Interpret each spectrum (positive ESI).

{"SpectrumId": 1, "PrecursorMz": 680.4794, "mz_values": [57.035,57.071,59.050,73.029,87.045,89.061,100.113,115.076,117.091,264.268,383.142,439.203,440.207,495.266,496.269,497.272,551.329,552.332,553.336,607.391,608.394,663.452], "intensity_values": [2.59,2.21,10.61,3.72,5.44,4.10,1.52,4.16,2.50,2.09,1.54,14.62,3.41,100.00,33.30,4.06,73.10,29.47,4.52,25.88,10.50,2.66], "label": ["","","C3H7O+","","","","","","","","","C26H32O4P+","","C30H40O4P+","","","C34H48O4P+","","","C38H56O4P+ loss of C4H11N","",""]}
[M+NH4]+ of C42H63O4P, probably Tris(2,4-di-tert-butylphenyl)phosphate, CC(C)(C)c1ccc(OP(=O)(Oc2ccc(C(C)(C)C)cc2C(C)(C)C)Oc2ccc(C(C)(C)C)cc2C(C)(C)C)c(C(C)(C)C)c1. Likely class: Organic phosphoric acids and derivatives. Elutes at 988 s.
Candidates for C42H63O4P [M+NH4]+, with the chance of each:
Tris(2,4-di-tert-butylphenyl)phosphate, CC(C)(C)c1ccc(OP(=O)(Oc2ccc(C(C)(C)C)cc2C(C)(C)C)Oc2ccc(C(C)(C)C)cc2C(C)(C)C)c(C(C)(C)C)c1 0.78
something else 0.22

{"SpectrumId": 2, "PrecursorMz": 367.0813, "mz_values": [57.071,59.050,60.046,69.071,71.086,81.071,83.086,89.061,95.087,100.113,101.061,105.071,109.102,179.087,197.060,198.064,339.086,340.091,341.065,353.068,354.073,367.082], "intensity_values": [1.23,1.18,1.10,1.24,1.17,2.42,1.01,2.35,1.21,5.90,4.45,1.15,1.50,2.77,30.15,5.32,8.36,1.48,5.80,2.58,4.90,100.00], "label": ["","","","","","","","","","","","","","C14H11+","C13H9O2+","","","","C18H13O7+ loss of C2H2","C19H13O7+ loss of CH2","C19H14O7+•","precursor"]}
Best ion formula, uncertain: C20H15O7+. Elutes at 987 s.

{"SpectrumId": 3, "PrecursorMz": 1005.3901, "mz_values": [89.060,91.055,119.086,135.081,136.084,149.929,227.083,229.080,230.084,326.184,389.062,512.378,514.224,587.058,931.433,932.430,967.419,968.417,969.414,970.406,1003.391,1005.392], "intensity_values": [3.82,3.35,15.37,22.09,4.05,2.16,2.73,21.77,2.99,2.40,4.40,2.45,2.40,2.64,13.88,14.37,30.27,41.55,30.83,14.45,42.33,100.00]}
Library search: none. Formula: undetermined. Mass differences fit HCl to 969.414. Small ions: 135.081 C9H11O+, 119.086 C9H11+, 91.055 C7H7+, 89.060 C4H9O2+. Elutes at 987 s.

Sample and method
Source: Fusarium fujikuroi
Acquired on: Q Exactive
Medium: low-nitrogen ICI medium (6 mM NH4NO3)
Material: culture extract
Treatment: unconditioned medium control
Title: Fusarium
Accession: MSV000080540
